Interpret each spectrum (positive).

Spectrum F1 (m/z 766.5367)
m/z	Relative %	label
583.4646	100
195.0032	8	C3H9NaO6P+
184.0744	24
What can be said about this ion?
Ion C41H78NNaO8P+, likely [M+Na]+ of C41H78NO8P; structure open. Class: Glycerophospholipids.

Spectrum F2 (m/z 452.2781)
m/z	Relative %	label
413.2672	100	C19H42O7P+ (loss of C2HN)
312.2592	1
311.2578	11	C19H35O3+
301.1393	1
Annotation?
Best ion formula, uncertain: C21H43NO7P+. Class: Glycerophospholipids.

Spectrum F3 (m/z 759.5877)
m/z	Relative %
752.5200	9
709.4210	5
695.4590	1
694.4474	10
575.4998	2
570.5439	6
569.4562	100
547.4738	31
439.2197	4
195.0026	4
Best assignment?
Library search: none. Candidate ion formulas, none certain: C45H79N2O7+, score 0.14.

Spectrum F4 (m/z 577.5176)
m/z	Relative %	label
266.2543	6
265.2527	100	C18H33O+
Identity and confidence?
The ion is C37H69O4+.

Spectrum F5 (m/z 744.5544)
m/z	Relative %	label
185.0750	7
184.0735	100	C5H15NO4P+
Best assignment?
Best ion formula, uncertain: C41H79NO8P+.

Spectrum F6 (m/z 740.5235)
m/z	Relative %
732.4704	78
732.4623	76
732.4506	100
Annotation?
Best ion formula, uncertain: C41H75NO8P+. Some main peaks are unassigned, so the spectrum may be mixed.

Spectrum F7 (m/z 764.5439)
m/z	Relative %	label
711.4335	3
709.4219	56
695.4514	15
693.4725	1
571.4631	34
570.5484	63	C35H72NO4+
570.5364	48
569.5521	3
569.5276	9	C39H69O2+
548.4773	100	C31H67NO4P+
547.4816	1
195.0036	21
What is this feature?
Best ion formula, uncertain: C40H79NO10P+.

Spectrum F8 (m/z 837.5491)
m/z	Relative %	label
599.4982	4
579.5361	1
577.5207	100	C37H69O4+
284.0222	4
283.0194	59
265.2502	3
265.0062	2
Identity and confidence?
Ion C43H82O13P+, likely [M+H]+ of C43H81O13P; structure open. Class: Glycerophospholipids.
